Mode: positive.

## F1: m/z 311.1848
- 311.1828 | 9.3 [precursor]
- 293.2104 | 15.3
- 293.1743 | 13.2 [C17H25O4+ (loss of H2O)]
- 284.1519 | 11.3
- 275.1648 | 22.6 [C17H23O3+ (loss of 2 H2O)]
- 247.1699 | 14.0 [C16H23O2+ (loss of CH2O2 + H2O)]
- 209.1176 | 48.2 [C12H17O3+]
- 191.1073 | 17.0 [C12H15O2+]
- 167.1432 | 100.0 [C11H19O+]
- 163.1121 | 34.4 [C11H15O+]
- 156.0773 | 9.4
- 153.0913 | 10.7 [C9H13O2+]
- 151.1119 | 7.3 [C10H15O+]
- 149.1327 | 7.4 [C11H17+]
- 137.0961 | 11.9 [C9H13O+]
- 135.1168 | 13.0 [C10H15+]
- 121.1016 | 8.3 [C9H13+]
- 111.0804 | 9.8 [C7H11O+]
- 95.0857 | 10.4 [C7H11+]
- 83.0857 | 10.2 [C6H11+]
- 81.0701 | 9.4 [C6H9+]
- 57.0704 | 94.6 [C4H9+]
Result: Likely formula C17H26O5 ([M+H]+, ion C17H27O5+). A better scan would help confirm this. Retention 198 s.

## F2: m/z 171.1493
- 171.1494 | 100.0 [precursor]
- 148.9772 | 60.3
- 147.9454 | 4.1
- 142.1465 | 42.1
- 130.9667 | 26.7
- 130.0614 | 11.4
- 130.0079 | 3.7
- 125.9615 | 13.3
- 113.1072 | 12.8 [C6H13N2+ (loss of C3H6O)]
- 111.0804 | 6.5 [C7H11O+ (loss of C2H8N2)]
- 107.9505 | 11.0
- 107.0857 | 4.2 [C8H11+ (loss of CH8N2O)]
- 106.9632 | 13.5
- 100.1121 | 59.4 [C6H14N+ (loss of C3H5NO)]
- 95.0854 | 6.3 [C7H11+ (loss of C2H8N2O)]
- 89.0711 | 74.5 [C3H9N2O+ (loss of C6H10)]
- 88.9527 | 45.8
- 83.0857 | 22.0 [C6H11+ (loss of C3H8N2O)]
- 72.0447 | 47.3 [C3H6NO+ (loss of C6H13N)]
- 69.0703 | 18.6 [C5H9+]
- 57.0704 | 10.9 [C4H9+]
- 55.0548 | 12.6 [C4H7+]
Result: Likely formula C9H18N2O ([M+H]+, ion C9H19N2O+). Retention 188 s.
Candidates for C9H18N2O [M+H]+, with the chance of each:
- 3-Cyclohexyl-1,1-dimethylurea, CN(C)C(=O)NC1CCCCC1, p=32%
- 1-Cyclohexyl-3-ethylurea, CCNC(=O)NC1CCCCC1, p=4%
- none of these, p=64%

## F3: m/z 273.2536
- 229.2005 | 8.6
- 229.1800 | 9.0
- 228.1961 | 100.0 [C13H26NO2+ (loss of C2H7N)]
- 211.1696 | 21.0
- 193.1590 | 39.9
- 175.1484 | 61.5
- 151.1486 | 7.4
- 147.1167 | 10.2 [C11H15+]
- 137.0965 | 8.0 [C9H13O+]
- 133.1013 | 11.8 [C10H13+]
- 123.1172 | 7.6 [C9H15+]
- 119.0858 | 11.0 [C9H11+]
- 111.0805 | 7.1 [C7H11O+]
- 109.1014 | 32.4 [C8H13+]
- 97.1014 | 21.4 [C7H13+]
- 95.0857 | 37.9 [C7H11+]
- 83.0859 | 21.3 [C6H11+]
- 81.0702 | 23.1 [C6H9+]
- 69.0704 | 14.3 [C5H9+]
- 67.0547 | 9.1 [C5H7+]
- 57.0705 | 10.1 [C4H9+]
- 55.0548 | 8.1 [C4H7+]
Result: Ion formula probably C15H33N2O2+. This spectrum alone may not be enough to confirm it. Retention 194 s.

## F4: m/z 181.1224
- 181.1225 | 100.0 [precursor]
- 163.1484 | 2.5
- 163.1120 | 14.1 [C11H15O+ (loss of H2O)]
- 153.1277 | 2.4 [C10H17O+ (loss of CO)]
- 145.1011 | 5.0 [C11H13+ (loss of 2 H2O)]
- 139.0753 | 4.6 [C8H11O2+ (loss of C3H6)]
- 135.1170 | 24.1 [C10H15+ (loss of CH2O2)]
- 129.9791 | 2.3
- 124.0758 | 3.7
- 123.1170 | 2.7 [C9H15+ (loss of C2H2O2)]
- 123.0805 | 5.3 [C8H11O+ (loss of C3H6O)]
- 121.1014 | 40.1 [C9H13+ (loss of C2H4O2)]
- 111.9684 | 5.4
- 109.1014 | 2.4 [C8H13+ (loss of C3H4O2)]
- 107.0857 | 11.8 [C8H11+ (loss of C3H6O2)]
- 96.0809 | 2.5
- 95.0856 | 7.2 [C7H11+ (loss of C4H6O2)]
- 93.0701 | 8.6 [C7H9+ (loss of C4H8O2)]
- 81.0702 | 4.0 [C6H9+]
- 79.0545 | 2.5 [C6H7+]
- 57.0704 | 4.0 [C4H9+]
- 56.9653 | 3.8
Result: [M+H]+ of C11H16O2, probably Dihydroactinidiolide, CC1(C)CCCC2(C)OC(=O)C=C12. Retention 190 s.
Candidates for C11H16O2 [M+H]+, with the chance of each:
- Dihydroactinidiolide, CC1(C)CCCC2(C)OC(=O)C=C12, p=80%
- none of these, p=20%

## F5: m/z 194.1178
- 194.1178 | 100.0 [precursor]
- 175.1488 | 2.1
- 167.1433 | 3.0
- 149.1329 | 4.3
- 139.0754 | 2.0
- 137.0965 | 2.2 [C9H13O+ (loss of C2H3NO)]
- 136.0477 | 1.9
- 135.1169 | 2.3 [C10H15+ (loss of CHNO2)]
- 135.0803 | 1.6
- 135.0442 | 51.9 [C8H7O2+ (loss of C3H9N)]
- 125.0966 | 2.6 [C8H13O+ (loss of C3H3NO)]
- 121.1014 | 1.6
- 119.0859 | 1.5
- 111.0807 | 4.3 [C7H11O+ (loss of C4H5NO)]
- 109.1014 | 6.9 [C8H13+ (loss of C3H3NO2)]
- 107.0857 | 1.9
- 107.0494 | 2.8 [C7H7O+ (loss of C4H9NO)]
- 95.0857 | 4.2 [C7H11+ (loss of C4H5NO2)]
- 93.0699 | 2.0
- 89.0598 | 3.3
- 58.0656 | 14.0 [C3H8N+]
- 57.0704 | 5.8 [C4H9+]
Result: Likely formula C11H16NO2 ([M]+, ion C11H16NO2+). Retention 201 s.
Candidates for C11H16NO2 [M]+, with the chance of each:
- (4-carboxyphenyl)methyl-trimethylazanium, C[N+](C)(C)Cc1ccc(C(=O)O)cc1, p=46%
- none of these, p=54%

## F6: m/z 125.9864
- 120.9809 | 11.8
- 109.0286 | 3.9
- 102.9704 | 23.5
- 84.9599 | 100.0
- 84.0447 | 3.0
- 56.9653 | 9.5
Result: Probably not a sample metabolite as such: calcium adduct ion, CaC3H4NO2+. Retention 204 s.

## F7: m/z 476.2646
- 431.2051 | 4.6 [C22H32NaO7+ (loss of C2H7N)]
- 320.3423 | 2.3
- 279.1229 | 3.0
- 251.1448 | 2.3
- 232.0813 | 2.4
- 151.0759 | 15.3 [C9H11O2+]
- 147.0659 | 3.6
- 135.0806 | 61.4 [C9H11O+]
- 133.0865 | 2.0
- 133.0649 | 12.7 [C9H9O+]
- 129.0548 | 8.8 [C6H9O3+]
- 119.0857 | 100.0 [C9H11+]
- 111.0440 | 2.8
- 107.0855 | 17.5 [C8H11+]
- 89.0598 | 9.1
- 83.0496 | 2.8
- 74.0970 | 2.2
- 69.0340 | 4.3 [C4H5O+]
- 59.0495 | 3.0
Result: Ion formula probably C24H39NNaO7+. Another ion of the same compound would help confirm this. Retention 188 s.

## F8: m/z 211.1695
- 211.1697 | 15.1 [precursor]
- 193.1591 | 31.7 [C13H21O+ (loss of H2O)]
- 175.1483 | 60.0 [C13H19+ (loss of 2 H2O)]
- 151.1479 | 14.9 [C11H19+ (loss of C2H4O2)]
- 147.1170 | 17.0 [C11H15+ (loss of C2H8O2)]
- 133.1013 | 28.2 [C10H13+ (loss of C3H10O2)]
- 119.0857 | 30.4
- 109.1013 | 58.7 [C8H13+]
- 107.0857 | 15.0 [C8H11+]
- 105.0702 | 14.4 [C8H9+]
- 100.1121 | 13.8
- 97.1012 | 26.7 [C7H13+]
- 97.0648 | 17.6 [C6H9O+]
- 95.0856 | 100.0 [C7H11+]
- 93.0699 | 15.7 [C7H9+]
- 83.0857 | 38.5 [C6H11+]
- 81.0701 | 52.7 [C6H9+]
- 72.0811 | 51.9
- 69.0703 | 32.9 [C5H9+]
- 67.0546 | 35.6 [C5H7+]
- 57.0704 | 23.2 [C4H9+]
- 55.0548 | 28.4 [C4H7+]
Result: Likely the lipid FA 13:1;O (C13H24O3, [M+H-H2O]+). Retention 196 s.

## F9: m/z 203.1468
- 203.1468 | 100.0 [precursor]
- 129.0735 | 1.7 [C7H13S+ (loss of C4H10O)]
- 119.0528 | 2.8 [C5H11OS+ (loss of C6H12)]
- 115.0578 | 2.6 [C6H11S+ (loss of C5H12O)]
- 111.1170 | 6.7 [C8H15+ (loss of C3H8OS)]
- 109.1014 | 2.2 [C8H13+ (loss of C3H10OS)]
- 105.0370 | 1.7 [C4H9OS+ (loss of C7H14)]
- 97.1013 | 26.5 [C7H13+]
- 95.0857 | 4.4 [C7H11+]
- 91.0213 | 3.9 [C3H7OS+]
- 87.0265 | 2.1 [C4H7S+]
- 85.1014 | 5.4 [C6H13+]
- 83.0858 | 21.2 [C6H11+]
- 81.0702 | 2.4 [C6H9+]
- 77.0059 | 29.2 [C2H5OS+]
- 71.0859 | 8.9 [C5H11+]
- 69.0703 | 29.7 [C5H9+]
- 67.0546 | 1.6 [C5H7+]
- 62.9904 | 4.3 [CH3OS+]
- 58.9955 | 1.8 [C2H3S+]
- 57.0704 | 9.0 [C4H9+]
- 55.0548 | 15.0 [C4H7+]
Result: Likely formula C11H22OS ([M+H]+, ion C11H23OS+). Retention 201 s.

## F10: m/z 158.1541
- 158.1542 | 100.0 [precursor]
- 153.9563 | 0.9
- 146.9614 | 2.3
- 135.9456 | 1.3
- 128.9508 | 3.1
- 125.0026 | 4.7
- 116.1070 | 1.1
- 106.9920 | 1.9
- 103.0947 | 1.3
- 102.0914 | 39.1 [C5H12NO+ (loss of C4H8)]
- 97.0076 | 1.5
- 76.9282 | 2.2
- 57.0704 | 10.2 [C4H9+]
- 55.9349 | 2.6
Result: Likely formula C9H19NO ([M+H]+, ion C9H20NO+). Retention 196 s.
Candidates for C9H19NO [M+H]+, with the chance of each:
- 3-methyl-N-(2-methylpropyl)butanamide, CC(C)CNC(=O)CC(C)C, p=6%
- N-(2-methylpropyl)pentanamide, CCCCC(=O)NCC(C)C, p=6%
- N,N-dibutylformamide, CCCCN(C=O)CCCC, p=5%
- none of these, p=83%

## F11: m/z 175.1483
- 175.1483 | 100.0 [precursor]
- 152.0881 | 4.3
- 151.9380 | 42.8
- 147.1169 | 15.1 [C11H15+ (loss of C2H4)]
- 133.9278 | 13.3
- 133.1014 | 34.1 [C10H13+ (loss of C3H6)]
- 129.0910 | 9.8
- 125.0025 | 9.9
- 119.0858 | 31.0 [C9H11+ (loss of C4H8)]
- 111.0803 | 14.9
- 107.0860 | 7.3 [C8H11+ (loss of C5H8)]
- 105.0701 | 16.9 [C8H9+ (loss of C5H10)]
- 95.0854 | 16.2 [C7H11+ (loss of C6H8)]
- 93.0702 | 14.2 [C7H9+ (loss of C6H10)]
- 92.9005 | 8.6
- 91.0541 | 13.9 [C7H7+ (loss of C6H12)]
- 87.0441 | 14.4
- 81.0701 | 15.4 [C6H9+ (loss of C7H10)]
- 79.0545 | 7.8 [C6H7+ (loss of C7H12)]
- 74.9312 | 8.8
- 57.0704 | 38.0 [C4H9+]
- 55.0548 | 13.3 [C4H7+]
Result: Ion formula probably C13H19+. Possibly formed in the source. Retention 197 s.

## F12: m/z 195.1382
- 195.1384 | 18.4 [precursor]
- 167.1435 | 23.6 [C11H19O+ (loss of CO)]
- 153.0914 | 7.6 [C9H13O2+ (loss of C3H6)]
- 151.1487 | 8.7 [C11H19+ (loss of CO2)]
- 149.1327 | 34.0 [C11H17+ (loss of CH2O2)]
- 139.0755 | 18.5 [C8H11O2+ (loss of C4H8)]
- 136.0477 | 24.0
- 135.0442 | 100.0
- 133.0859 | 8.3
- 131.9744 | 16.0
- 125.0963 | 16.0 [C8H13O+ (loss of C4H6O)]
- 121.1012 | 8.9 [C9H13+ (loss of C3H6O2)]
- 113.9639 | 26.3
- 111.0806 | 27.4 [C7H11O+ (loss of C5H8O)]
- 109.1013 | 53.2 [C8H13+ (loss of C4H6O2)]
- 107.0857 | 12.8 [C8H11+ (loss of C4H8O2)]
- 95.0857 | 23.8 [C7H11+]
- 93.0699 | 9.7 [C7H9+]
- 89.0599 | 33.8
- 83.0858 | 8.1 [C6H11+]
- 58.0657 | 33.7
- 57.0704 | 51.5 [C4H9+]
Result: Likely formula C12H18O2 ([M+H]+, ion C12H19O2+). Retention 203 s.

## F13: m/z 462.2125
- 279.1219 | 3.3
- 275.9852 | 2.6
- 166.8218 | 2.3
- 165.0547 | 8.3 [C9H9O3+]
- 149.0603 | 10.4 [C9H9O2+]
- 147.0660 | 15.6 [C6H11O4+]
- 147.0444 | 4.3 [C9H7O2+]
- 135.0807 | 12.2 [C9H11O+]
- 134.0683 | 18.1
- 133.0650 | 100.0 [C9H9O+]
- 129.0547 | 9.6 [C6H9O3+]
- 121.0652 | 2.9
- 119.0858 | 74.9 [C9H11+]
- 111.0441 | 10.9 [C6H7O2+]
- 107.0857 | 5.2 [C8H11+]
- 105.0699 | 2.3
- 91.0386 | 2.5
- 89.0599 | 4.1 [C4H9O2+]
- 83.0497 | 3.0
- 69.0339 | 23.2 [C4H5O+]
- 63.9102 | 2.2
- 59.0499 | 2.6
Result: Likely formula C24H28O8 ([M+NH4]+, ion C24H32NO8+). Retention 194 s.

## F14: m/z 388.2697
- 371.1150 | 6.9
- 369.2300 | 6.4
- 325.2367 | 9.0 [C19H33O4+ (loss of CH5NO2)]
- 325.2011 | 100.0 [C18H29O5+ (loss of C2H9NO)]
- 308.3301 | 7.7
- 307.1899 | 46.3 [C18H27O4+ (loss of C2H11NO2)]
- 291.1592 | 56.1
- 277.0692 | 6.8
- 263.1654 | 5.8
- 251.1281 | 15.1
- 235.1698 | 6.0
- 235.0965 | 51.6
- 195.1014 | 8.0 [C11H15O3+]
- 155.0242 | 6.9
- 139.0747 | 6.5 [C8H11O2+]
- 133.0866 | 7.1 [C6H13O3+]
- 107.0858 | 7.1 [C8H11+]
- 89.0599 | 7.8 [C4H9O2+]
- 74.0964 | 6.1
- 73.9461 | 5.0
- 57.0705 | 75.0 [C4H9+]
- 53.0178 | 5.5
Result: Likely formula C20H34O6 ([M+NH4]+, ion C20H38NO6+). A better scan would help confirm this. Retention 199 s.

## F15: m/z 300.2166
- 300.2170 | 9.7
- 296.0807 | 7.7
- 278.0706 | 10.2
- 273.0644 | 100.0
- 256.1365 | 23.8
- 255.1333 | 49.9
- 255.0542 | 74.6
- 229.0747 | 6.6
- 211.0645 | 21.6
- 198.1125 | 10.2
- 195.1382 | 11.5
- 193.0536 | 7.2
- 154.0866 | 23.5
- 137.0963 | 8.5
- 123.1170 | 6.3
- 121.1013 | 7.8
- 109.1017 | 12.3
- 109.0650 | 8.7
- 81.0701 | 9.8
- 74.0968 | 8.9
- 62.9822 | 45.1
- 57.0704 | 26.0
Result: Ion formula C16H30NO4+; adduct and structure open. A better scan would help confirm this. Some main peaks are unassigned, so the spectrum may be mixed. Retention 202 s.

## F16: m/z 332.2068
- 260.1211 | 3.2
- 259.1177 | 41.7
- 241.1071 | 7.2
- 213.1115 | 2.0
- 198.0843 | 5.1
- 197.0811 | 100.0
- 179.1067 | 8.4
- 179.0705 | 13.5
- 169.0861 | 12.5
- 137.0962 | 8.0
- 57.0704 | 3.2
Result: Likely formula C16H26O6 ([M+NH4]+, ion C16H30NO6+). Some main peaks are unassigned, so the spectrum may be mixed. Retention 194 s.

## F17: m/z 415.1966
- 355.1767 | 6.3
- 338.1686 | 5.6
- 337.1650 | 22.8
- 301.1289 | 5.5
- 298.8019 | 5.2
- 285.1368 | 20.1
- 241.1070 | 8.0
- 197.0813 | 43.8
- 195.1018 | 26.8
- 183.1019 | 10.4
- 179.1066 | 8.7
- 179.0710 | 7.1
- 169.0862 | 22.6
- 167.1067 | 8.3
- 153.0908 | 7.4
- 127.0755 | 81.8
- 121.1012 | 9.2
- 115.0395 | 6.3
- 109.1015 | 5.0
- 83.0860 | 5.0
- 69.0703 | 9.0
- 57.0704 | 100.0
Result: Candidate ion formulas, none certain: C20H31O9+ (score 0.81, explains 89%). Top candidate: [M+H]+ of C20H30O9. Assuming C20H31O9+: assigned ions: 355.1767 C18H27O7+, 337.1650 C18H25O6+, 301.1289 C14H21O7+, 241.1070 C12H17O5+, 197.0813 C10H13O4+, 195.1018 C11H15O3+, 183.1019 C10H15O3+, 179.1066 C11H15O2+, 179.0710 C10H11O3+, 169.0862 C9H13O3+, 167.1067 C10H15O2+, 153.0908 C9H13O2+, 127.0755 C7H11O2+, 121.1012 C9H13+, 115.0395 C5H7O3+, 109.1015 C8H13+, 83.0860 C6H11+, 69.0703 C5H9+, 57.0704 C4H9+. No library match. Retention 204 s.

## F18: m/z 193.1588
- 193.1589 | 57.3 [precursor]
- 175.1484 | 59.3 [C13H19+ (loss of H2O)]
- 149.1328 | 10.7 [C11H17+ (loss of C2H4O)]
- 147.1169 | 10.2 [C11H15+ (loss of C2H6O)]
- 137.0962 | 4.4 [C9H13O+ (loss of C4H8)]
- 135.1170 | 9.5 [C10H15+ (loss of C3H6O)]
- 135.0442 | 100.0
- 133.1014 | 20.2 [C10H13+ (loss of C3H8O)]
- 121.1015 | 7.5 [C9H13+ (loss of C4H8O)]
- 119.0857 | 15.1 [C9H11+ (loss of C4H10O)]
- 109.1013 | 16.9 [C8H13+ (loss of C5H8O)]
- 107.0855 | 11.7 [C8H11+ (loss of C5H10O)]
- 105.0700 | 10.5 [C8H9+ (loss of C5H12O)]
- 97.0649 | 4.6 [C6H9O+ (loss of C7H12)]
- 95.0856 | 26.6 [C7H11+ (loss of C6H10O)]
- 93.0698 | 10.8 [C7H9+]
- 91.0545 | 7.5 [C7H7+]
- 83.0857 | 4.9 [C6H11+]
- 81.0701 | 15.4 [C6H9+]
- 67.0545 | 11.2 [C5H7+]
- 58.0656 | 31.2
- 57.0704 | 10.6 [C4H9+]
Result: Ion formula C13H21O+; adduct and structure open. Possibly formed in the source. Retention 198 s.

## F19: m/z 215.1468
- 215.1467 | 100.0 [precursor]
- 165.1642 | 4.3 [C12H21+ (loss of H2OS)]
- 161.1330 | 1.6 [C12H17+ (loss of H6OS)]
- 151.9385 | 2.9
- 151.1481 | 1.6 [C11H19+ (loss of CH4OS)]
- 133.9276 | 1.5
- 132.8899 | 1.6
- 123.1168 | 3.8 [C9H15+ (loss of C3H8OS)]
- 121.1012 | 1.5 [C9H13+ (loss of C3H10OS)]
- 109.1014 | 13.6 [C8H13+]
- 99.0805 | 2.7 [C6H11O+]
- 97.1014 | 3.3 [C7H13+]
- 95.0856 | 13.7 [C7H11+]
- 91.0215 | 3.2 [C3H7OS+]
- 83.0858 | 9.1 [C6H11+]
- 81.0701 | 6.4 [C6H9+]
- 77.0059 | 7.7 [C2H5OS+]
- 69.0703 | 3.9 [C5H9+]
- 67.0546 | 2.3 [C5H7+]
- 62.9903 | 1.6 [CH3OS+]
- 57.0704 | 3.5 [C4H9+]
- 55.0548 | 1.8 [C4H7+]
Result: Ion formula probably C12H23OS+. Retention 195 s.

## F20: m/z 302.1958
- 267.1592 | 71.2 [C15H23O4+ (loss of H2O + NH3)]
- 225.1485 | 23.8 [C13H21O3+ (loss of C2H7NO2)]
- 211.1327 | 63.9 [C12H19O3+ (loss of C3H9NO2)]
- 211.0971 | 76.2
- 209.1176 | 41.7 [C12H17O3+ (loss of C3H11NO2)]
- 181.1223 | 54.3 [C11H17O2+]
- 167.1071 | 32.8 [C10H15O2+]
- 155.0705 | 100.0 [C8H11O3+]
- 153.1275 | 40.0 [C10H17O+]
- 153.0920 | 17.3 [C9H13O2+]
- 141.0915 | 31.1 [C8H13O2+]
- 139.1117 | 20.3 [C9H15O+]
- 137.0605 | 18.7 [C8H9O2+]
- 125.0960 | 23.6 [C8H13O+]
- 123.0810 | 19.2 [C8H11O+]
- 111.0806 | 19.5 [C7H11O+]
- 107.0859 | 20.6 [C8H11+]
- 99.0442 | 22.5 [C5H7O2+]
- 83.0496 | 18.8 [C5H7O+]
- 59.0499 | 18.2 [C3H7O+]
- 57.0704 | 95.8 [C4H9+]
- 57.0340 | 42.8 [C3H5O+]
Result: Ion formula probably C15H28NO5+. Retention 205 s.

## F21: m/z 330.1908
- 330.1920 | 10.2 [precursor]
- 268.2274 | 4.1
- 190.0714 | 48.7 [C7H12NO5+]
- 172.0606 | 12.4 [C7H10NO4+]
- 142.0859 | 3.2
- 123.1171 | 45.4 [C9H15+]
- 121.1012 | 13.7 [C9H13+]
- 115.0391 | 100.0 [C5H7O3+]
- 109.1011 | 2.9
- 107.0855 | 3.0
- 101.0712 | 3.7
- 101.0237 | 3.7
- 100.0757 | 17.6 [C5H10NO+]
- 98.0600 | 5.1 [C5H8NO+]
- 95.0856 | 4.1 [C7H11+]
- 85.0649 | 3.4
- 83.0859 | 3.1
- 81.0702 | 17.5 [C6H9+]
- 74.0603 | 13.1 [C3H8NO+]
- 72.0812 | 18.7 [C4H10N+]
- 57.0704 | 21.9 [C4H9+]
- 55.0548 | 3.5
Result: Ion formula probably C16H28NO6+. Retention 200 s.

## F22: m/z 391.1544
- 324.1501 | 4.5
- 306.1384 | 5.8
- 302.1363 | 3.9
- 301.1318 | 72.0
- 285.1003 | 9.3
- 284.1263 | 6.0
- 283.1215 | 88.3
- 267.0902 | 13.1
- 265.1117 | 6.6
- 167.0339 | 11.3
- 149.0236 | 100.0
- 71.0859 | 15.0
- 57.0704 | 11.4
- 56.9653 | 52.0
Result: Low-mass fragments fit 71.0859 C5H11+, 57.0704 C4H9+. Candidate ion formulas, none certain: C16H27N2O7S+ (score 0.10, explains 85%). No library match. Retention 199 s.

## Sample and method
Source given for the study: environmental samples
Mass spectrometer: Q Exactive
Preparation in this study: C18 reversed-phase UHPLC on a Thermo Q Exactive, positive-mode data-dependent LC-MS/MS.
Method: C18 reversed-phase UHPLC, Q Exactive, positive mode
Study: EMP 500 Metabolomics
Keywords: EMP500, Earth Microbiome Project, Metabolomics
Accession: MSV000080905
